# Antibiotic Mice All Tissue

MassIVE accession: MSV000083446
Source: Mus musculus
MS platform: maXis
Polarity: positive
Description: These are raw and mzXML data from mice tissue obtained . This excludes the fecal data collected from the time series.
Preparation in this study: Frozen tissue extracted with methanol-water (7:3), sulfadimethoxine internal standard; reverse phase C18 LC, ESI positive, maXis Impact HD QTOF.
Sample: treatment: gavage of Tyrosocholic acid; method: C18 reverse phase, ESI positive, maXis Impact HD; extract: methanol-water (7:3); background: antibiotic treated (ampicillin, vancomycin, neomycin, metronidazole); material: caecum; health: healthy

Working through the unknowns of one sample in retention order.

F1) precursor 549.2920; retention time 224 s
(86.096, 7.88) <C5H12N+> | (100.078, 15.11) | (110.072, 7.68) <C5H8N3+> | (116.071, 34.42) <C5H10NO2+> | (117.072, 4.75)
(120.081, 37.74) | (146.080, 100.00) <C6H12NO3+> | (147.085, 8.34) | (156.065, 4.24) <C7H10NO3+> | (187.108, 4.19) <C8H15N2O3+>
(187.144, 5.11) <C9H19N2O2+> | (195.084, 6.48) | (201.117, 6.25) | (212.105, 4.11) <C14H14NO+> | (213.159, 8.49) <C11H21N2O2+>
(215.139, 7.40) <C10H19N2O3+> | (241.152, 7.53) <C7H21N4O5+> | (243.141, 4.08) | (259.164, 65.67) <C12H23N2O4+> | (260.158, 6.61) <C11H22N3O4+>
(263.136, 31.10) | (264.139, 7.98) | (287.160, 37.30) <C13H23N2O5+> | (288.168, 8.93)
What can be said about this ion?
Ion formula probably C27H41N4O8+.

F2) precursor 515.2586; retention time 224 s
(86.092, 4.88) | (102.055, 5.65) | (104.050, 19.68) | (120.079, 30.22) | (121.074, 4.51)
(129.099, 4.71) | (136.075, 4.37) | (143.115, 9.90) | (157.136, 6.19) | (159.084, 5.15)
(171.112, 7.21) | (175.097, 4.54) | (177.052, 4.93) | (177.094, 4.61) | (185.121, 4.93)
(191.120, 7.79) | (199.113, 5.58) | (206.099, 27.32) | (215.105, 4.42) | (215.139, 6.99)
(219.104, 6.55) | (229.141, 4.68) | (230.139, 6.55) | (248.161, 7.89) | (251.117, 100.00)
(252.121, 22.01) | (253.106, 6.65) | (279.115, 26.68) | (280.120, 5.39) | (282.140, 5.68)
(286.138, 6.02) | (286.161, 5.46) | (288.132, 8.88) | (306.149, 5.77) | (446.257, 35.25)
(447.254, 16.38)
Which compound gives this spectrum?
Small ions: 104.050 C7H6N+, 102.055 C4H8NO2+.

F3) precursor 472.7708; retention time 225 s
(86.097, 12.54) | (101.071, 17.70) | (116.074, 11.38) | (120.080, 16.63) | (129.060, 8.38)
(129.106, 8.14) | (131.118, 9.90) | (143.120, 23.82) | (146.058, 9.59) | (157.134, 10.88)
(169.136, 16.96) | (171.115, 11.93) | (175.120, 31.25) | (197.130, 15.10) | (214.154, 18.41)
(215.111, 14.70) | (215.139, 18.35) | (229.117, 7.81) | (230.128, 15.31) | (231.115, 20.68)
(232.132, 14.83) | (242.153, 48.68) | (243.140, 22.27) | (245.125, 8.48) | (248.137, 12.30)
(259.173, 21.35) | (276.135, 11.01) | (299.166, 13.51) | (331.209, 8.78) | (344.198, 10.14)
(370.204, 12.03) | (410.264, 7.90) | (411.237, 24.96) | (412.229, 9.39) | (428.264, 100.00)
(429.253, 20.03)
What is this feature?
Small ions: 157.134 C8H17N2O+, 131.118 C6H15N2O+, 101.071 C4H9N2O+, 86.097 C5H12N+.

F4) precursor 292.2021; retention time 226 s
(79.051, 4.96) | (91.060, 8.61) | (93.043, 4.52) | (99.055, 4.14) <C4H7N2O+> | (101.072, 5.03) <C4H9N2O+>
(103.043, 6.91) | (110.071, 21.23) <C5H8N3+> | (111.056, 4.14) | (112.114, 6.53) | (114.100, 4.21)
(119.047, 21.04) <C6H5N3+•> | (119.162, 4.59) | (120.082, 11.24) | (126.060, 4.27) | (129.105, 5.21)
(132.070, 5.40) | (147.044, 100.00) <C9H7O2+> | (148.045, 8.48) | (149.045, 7.23) | (169.093, 4.77)
(178.134, 7.85) <C10H16N3+> | (181.063, 4.71) | (186.041, 6.28) | (204.108, 7.41) | (205.082, 4.33)
(207.078, 14.20) | (215.042, 4.27) | (222.080, 4.77) | (223.079, 6.60) | (234.065, 4.59)
(235.070, 6.16) | (235.127, 5.65) | (237.110, 5.47) | (262.132, 4.08) | (278.056, 13.82)
(280.081, 4.08)
Which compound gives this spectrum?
Likely formula C16H25N3O2 ([M+H]+, ion C16H26N3O2+). A better scan would help confirm this.
Ranked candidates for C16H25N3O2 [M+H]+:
  p-Coumaroyl spermidine, NCCCNCCCCNC(=O)C=Cc1ccc(O)cc1 0.14
  NCCCCNCCCNC(=O)C=Cc1ccc(O)cc1 (in silico) 0.13
  not listed 0.73

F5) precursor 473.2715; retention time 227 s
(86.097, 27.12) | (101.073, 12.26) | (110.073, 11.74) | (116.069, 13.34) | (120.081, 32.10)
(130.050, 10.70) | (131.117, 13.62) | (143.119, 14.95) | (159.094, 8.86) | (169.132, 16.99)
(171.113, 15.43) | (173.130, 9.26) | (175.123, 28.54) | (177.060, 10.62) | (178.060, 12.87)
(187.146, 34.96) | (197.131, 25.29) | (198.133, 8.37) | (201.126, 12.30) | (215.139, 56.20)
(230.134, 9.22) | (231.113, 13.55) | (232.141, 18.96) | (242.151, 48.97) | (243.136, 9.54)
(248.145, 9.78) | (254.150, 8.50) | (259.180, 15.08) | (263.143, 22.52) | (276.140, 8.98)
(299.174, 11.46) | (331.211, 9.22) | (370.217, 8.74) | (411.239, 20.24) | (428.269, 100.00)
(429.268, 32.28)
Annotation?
Small ions: 130.050 C5H8NO3+, 86.097 C5H12N+. Often a marker: 86.097 (leucine or isoleucine immonium); isomers are possible.

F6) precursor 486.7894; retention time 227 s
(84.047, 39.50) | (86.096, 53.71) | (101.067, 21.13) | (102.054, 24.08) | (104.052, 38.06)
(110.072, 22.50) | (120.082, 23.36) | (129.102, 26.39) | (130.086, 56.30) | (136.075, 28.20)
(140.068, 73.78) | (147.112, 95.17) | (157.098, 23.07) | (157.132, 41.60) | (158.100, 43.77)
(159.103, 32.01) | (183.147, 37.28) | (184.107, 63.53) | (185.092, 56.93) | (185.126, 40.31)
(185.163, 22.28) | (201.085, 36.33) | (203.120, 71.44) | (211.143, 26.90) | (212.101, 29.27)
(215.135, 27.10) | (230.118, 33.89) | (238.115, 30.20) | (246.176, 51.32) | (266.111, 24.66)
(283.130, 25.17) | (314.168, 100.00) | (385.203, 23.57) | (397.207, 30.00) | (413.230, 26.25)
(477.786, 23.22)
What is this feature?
Small ions: 147.112 C6H15N2O2+, 102.054 C4H8NO2+, 86.096 C5H12N+. Often a marker: 86.096 (leucine or isoleucine immonium); isomers are possible.

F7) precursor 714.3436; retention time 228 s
(86.098, 11.52) | (101.072, 14.42) <C4H9N2O+> | (120.081, 73.78) | (129.104, 13.68) | (136.075, 58.89) <C8H10NO+>
(147.078, 11.35) <C8H9N3+•> | (162.054, 10.74) <C9H8NO2+> | (177.103, 13.92) <C10H13N2O+> | (183.150, 10.69) | (185.158, 11.69)
(187.143, 90.72) <C9H19N2O2+> | (188.151, 12.74) | (199.183, 17.53) | (201.125, 19.75) | (205.098, 27.66) <C11H13N2O2+>
(213.156, 10.96) | (215.138, 100.00) <C10H19N2O3+> | (221.095, 22.64) <C16H13O+> | (227.174, 28.66) <C12H23N2O2+> | (228.131, 12.74) <C5H18N5O5+>
(229.152, 14.86) | (242.153, 25.44) <C16H20NO+> | (246.148, 18.47) <C15H20NO2+> | (249.156, 16.03) <C9H21N4O4+> | (263.128, 11.57)
(280.128, 30.71) | (289.198, 15.81) | (317.188, 10.46) <C23H25O+> | (328.194, 14.14) | (341.218, 11.80)
(368.156, 16.42) | (378.209, 11.07) | (435.231, 13.96) | (468.331, 17.86) | (500.218, 21.31)
(554.299, 13.42)
Identity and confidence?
Likely formula C34H47N7O10 ([M+H]+, ion C34H48N7O10+).

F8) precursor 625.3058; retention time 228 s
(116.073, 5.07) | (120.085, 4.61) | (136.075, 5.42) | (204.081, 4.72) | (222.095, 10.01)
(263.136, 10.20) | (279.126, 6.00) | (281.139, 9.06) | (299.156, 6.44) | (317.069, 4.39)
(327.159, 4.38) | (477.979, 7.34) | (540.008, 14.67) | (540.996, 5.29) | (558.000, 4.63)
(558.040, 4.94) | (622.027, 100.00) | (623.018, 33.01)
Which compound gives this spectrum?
Ion formula probably C29H45N4O11+. A better scan would help confirm this. Much of the strong signal is not assigned to this ion.

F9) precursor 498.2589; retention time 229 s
(110.077, 6.65) | (116.064, 6.27) | (116.077, 5.80) | (118.087, 4.39) <C5H12NO2+> | (120.078, 6.41)
(129.109, 8.15) | (130.068, 17.25) | (136.077, 12.82) | (145.028, 10.37) <C9H5O2+> | (175.098, 4.86)
(177.054, 96.58) <C10H9O3+> | (178.057, 10.87) | (179.047, 5.10) | (183.145, 6.92) | (185.125, 5.03)
(187.088, 6.65) | (201.120, 16.54) | (202.091, 4.86) | (211.143, 6.58) <C11H19N2O2+> | (215.134, 6.58)
(229.113, 5.60) | (229.153, 10.91) <C11H21N2O3+> | (234.111, 46.88) <C13H16NO3+> | (235.113, 11.38) | (248.125, 11.14)
(249.122, 7.59) <C13H17N2O3+> | (251.144, 9.09) <C18H19O+> | (268.170, 5.80) <C18H22NO+> | (282.179, 4.26) <C14H24N3O3+> | (284.142, 5.87)
(304.203, 20.87) <C22H26N+> | (305.184, 14.39) <C17H25N2O3+> | (322.212, 100.00) <C17H28N3O3+> | (323.211, 22.81) <C21H27N2O+> | (481.236, 6.61)
(498.256, 45.63) <precursor>
What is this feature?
Tentatively Di-feruloyl-spermidine, COc1cc(C=CC(=O)NCCCCNCCCNC(=O)C=Cc2ccc(O)c(OC)c2)ccc1O (C27H35N3O6, [M+H]+).
Ranked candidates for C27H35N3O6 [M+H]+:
  Di-feruloyl-spermidine, COc1cc(C=CC(=O)NCCCCNCCCNC(=O)C=Cc2ccc(O)c(OC)c2)ccc1O 0.55
  COc1cc(C=CC(=O)NCCCCN(CCCN)C(=O)C=Cc2ccc(O)c(OC)c2)ccc1O 0.26
  COc1cc(C=CC(=O)NCCCN(CCCCN)C(=O)C=Cc2ccc(O)c(OC)c2)ccc1O 0.09
  COc1cc(C=CC(=O)N(CCCCNCCCN)C(=O)C=Cc2ccc(O)c(OC)c2)ccc1O 0.04
  not listed 0.06

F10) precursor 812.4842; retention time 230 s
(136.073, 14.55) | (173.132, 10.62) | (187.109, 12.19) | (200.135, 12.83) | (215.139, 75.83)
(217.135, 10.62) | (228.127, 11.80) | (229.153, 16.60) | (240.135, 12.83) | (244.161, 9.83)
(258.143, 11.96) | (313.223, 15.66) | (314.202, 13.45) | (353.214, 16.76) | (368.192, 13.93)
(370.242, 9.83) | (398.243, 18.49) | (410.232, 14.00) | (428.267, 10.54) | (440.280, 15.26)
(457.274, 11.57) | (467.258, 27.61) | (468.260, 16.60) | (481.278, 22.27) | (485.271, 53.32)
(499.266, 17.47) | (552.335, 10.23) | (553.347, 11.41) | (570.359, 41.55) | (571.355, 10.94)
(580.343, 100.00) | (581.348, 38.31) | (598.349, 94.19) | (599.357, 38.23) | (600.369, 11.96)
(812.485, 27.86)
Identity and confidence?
Small ions: 173.132 C13H17+.

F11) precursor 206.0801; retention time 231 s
(91.057, 10.66) | (101.039, 8.00) <C8H5+> | (104.051, 9.48) | (128.050, 100.00) <C9H6N+ loss of C2H6O3> | (129.050, 18.81)
(132.044, 23.67) <C8H6NO+ loss of C3H6O2> | (133.047, 5.43) | (146.059, 65.92) <C9H8NO+ loss of C2H4O2> | (147.066, 8.00)
What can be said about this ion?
Tentatively Methyl oxindole-3-acetate, COC(=O)CC1C(=O)Nc2ccccc21 (C11H11NO3, [M+H]+). Likely class: Indoles and derivatives.
Ranked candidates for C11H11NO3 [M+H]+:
  Methyl oxindole-3-acetate, COC(=O)CC1C(=O)Nc2ccccc21 0.67
  2-(4-oxo-2,3-dihydro-1H-quinolin-2-yl)acetic acid, O=C(O)CC1CC(=O)c2ccccc2N1 0.04
  not listed 0.29

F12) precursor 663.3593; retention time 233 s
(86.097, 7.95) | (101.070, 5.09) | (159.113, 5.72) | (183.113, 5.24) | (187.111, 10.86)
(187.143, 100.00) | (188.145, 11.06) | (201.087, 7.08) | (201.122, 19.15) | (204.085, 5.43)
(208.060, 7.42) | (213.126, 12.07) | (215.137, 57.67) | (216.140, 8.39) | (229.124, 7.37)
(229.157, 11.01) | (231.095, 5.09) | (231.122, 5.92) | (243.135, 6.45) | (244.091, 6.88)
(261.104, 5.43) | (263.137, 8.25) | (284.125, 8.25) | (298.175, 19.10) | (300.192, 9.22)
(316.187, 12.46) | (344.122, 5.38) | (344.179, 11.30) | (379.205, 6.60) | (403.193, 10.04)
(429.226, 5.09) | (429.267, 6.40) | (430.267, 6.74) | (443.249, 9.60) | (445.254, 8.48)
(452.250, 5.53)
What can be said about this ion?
Small ions: 101.070 C4H9N2O+, 86.097 C5H12N+.

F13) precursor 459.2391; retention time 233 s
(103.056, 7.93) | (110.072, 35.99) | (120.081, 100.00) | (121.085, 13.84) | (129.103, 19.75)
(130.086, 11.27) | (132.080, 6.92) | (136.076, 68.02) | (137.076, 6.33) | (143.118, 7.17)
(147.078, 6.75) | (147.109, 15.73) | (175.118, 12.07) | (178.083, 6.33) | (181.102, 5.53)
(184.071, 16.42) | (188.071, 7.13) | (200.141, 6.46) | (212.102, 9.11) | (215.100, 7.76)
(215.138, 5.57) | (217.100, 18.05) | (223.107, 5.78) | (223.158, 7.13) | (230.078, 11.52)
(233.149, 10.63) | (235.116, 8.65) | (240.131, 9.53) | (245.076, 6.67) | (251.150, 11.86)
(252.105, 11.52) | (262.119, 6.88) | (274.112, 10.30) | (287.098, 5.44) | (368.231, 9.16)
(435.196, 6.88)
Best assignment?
Small ions: 132.080 C9H10N+.

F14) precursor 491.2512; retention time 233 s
(110.073, 17.11) | (116.070, 9.43) <C5H10NO2+> | (120.081, 41.21) | (130.089, 9.83) | (136.078, 14.28)
(145.065, 11.86) <C10H9O+> | (146.061, 23.44) | (147.056, 10.28) | (166.050, 60.94) <C8H8NO3+> | (167.057, 10.78)
(173.129, 13.50) <C8H17N2O2+> | (174.053, 22.02) | (175.119, 12.14) <C6H15N4O2+> | (183.149, 22.36) <C10H19N2O+> | (187.143, 12.31) <C9H19N2O2+>
(211.145, 48.73) <C11H19N2O2+> | (217.130, 27.44) | (226.161, 9.20) | (228.137, 11.58) <C15H18NO+> | (229.155, 100.00) <C11H21N2O3+>
(230.114, 9.77) | (230.157, 12.42) | (233.179, 13.16) | (235.109, 17.96) <C12H15N2O3+> | (240.103, 10.39) <C15H14NO2+>
(245.130, 37.67) <C19H17+> | (249.162, 10.50) <C19H21+> | (263.105, 10.50) <C18H15O2+> | (263.140, 14.34) | (280.128, 20.15) <C13H18N3O4+>
(295.169, 14.62) <C20H23O2+> | (358.219, 14.90) <C18H32NO6+> | (377.187, 47.31) <C23H25N2O3+> | (378.174, 10.05) | (488.255, 23.32)
(489.240, 13.27)
What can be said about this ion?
Ion formula probably C24H35N4O7+. A better scan would help confirm this.

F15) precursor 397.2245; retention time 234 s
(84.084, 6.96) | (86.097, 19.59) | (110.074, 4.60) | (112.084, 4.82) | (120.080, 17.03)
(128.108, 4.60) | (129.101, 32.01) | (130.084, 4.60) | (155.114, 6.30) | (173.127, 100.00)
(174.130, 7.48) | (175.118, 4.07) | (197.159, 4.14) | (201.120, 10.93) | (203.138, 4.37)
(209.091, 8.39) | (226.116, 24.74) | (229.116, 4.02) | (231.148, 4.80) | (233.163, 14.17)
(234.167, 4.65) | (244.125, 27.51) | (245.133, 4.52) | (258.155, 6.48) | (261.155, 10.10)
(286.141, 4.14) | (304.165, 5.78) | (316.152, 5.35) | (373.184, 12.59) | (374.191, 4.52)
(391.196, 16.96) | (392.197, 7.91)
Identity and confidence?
Small ions: 86.097 C5H12N+. Often a marker: 86.097 (leucine or isoleucine immonium); isomers are possible.

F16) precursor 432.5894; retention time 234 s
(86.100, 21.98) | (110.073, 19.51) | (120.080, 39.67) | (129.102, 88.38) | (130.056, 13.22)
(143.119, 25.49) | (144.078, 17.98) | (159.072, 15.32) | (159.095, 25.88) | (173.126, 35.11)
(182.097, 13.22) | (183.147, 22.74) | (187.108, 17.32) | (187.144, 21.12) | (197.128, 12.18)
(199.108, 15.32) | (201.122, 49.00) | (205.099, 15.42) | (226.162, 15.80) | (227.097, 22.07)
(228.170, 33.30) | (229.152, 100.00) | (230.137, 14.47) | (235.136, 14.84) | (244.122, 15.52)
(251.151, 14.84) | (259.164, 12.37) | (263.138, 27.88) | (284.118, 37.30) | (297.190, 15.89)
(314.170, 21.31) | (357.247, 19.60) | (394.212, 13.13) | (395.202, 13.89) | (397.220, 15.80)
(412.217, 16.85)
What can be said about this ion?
Small ions: 129.102 C6H13N2O+.
